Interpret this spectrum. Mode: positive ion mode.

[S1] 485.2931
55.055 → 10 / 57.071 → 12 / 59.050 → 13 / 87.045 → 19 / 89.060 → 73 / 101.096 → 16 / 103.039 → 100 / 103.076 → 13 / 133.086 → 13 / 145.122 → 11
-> Likely CCCCOCCOCCOCCOCCOCCOCCOCCOCCOCC(=O)O (C22H44O11, [M+H]+). RT 13.2 min.
Assigned peaks: 145.122 = C8H17O2+; 133.086 = C6H13O3+; 103.076 = C5H11O2+; 103.039 = C4H7O3+; 101.096 = C6H13O+; 89.060 = C4H9O2+; 87.045 = C4H7O2+; 59.050 = C3H7O+; 57.071 = C4H9+; 55.055 = C4H7+
Structure candidates for C22H44O11 [M+H]+, most likely first: CCCCOCCOCCOCCOCCOCCOCCOCCOCCOCC(=O)O (74%); other (26%)

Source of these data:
Species: Limimaricola aestuariicola
Acquired on: Q Exactive Plus
Preparation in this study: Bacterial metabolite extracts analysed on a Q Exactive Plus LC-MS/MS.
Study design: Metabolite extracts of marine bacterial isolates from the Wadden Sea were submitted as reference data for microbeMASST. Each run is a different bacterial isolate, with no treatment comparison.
Material: bacterial metabolite extract
Setting: Wadden Sea isolate
Study: microbeMASST submission MPI Bremen
MassIVE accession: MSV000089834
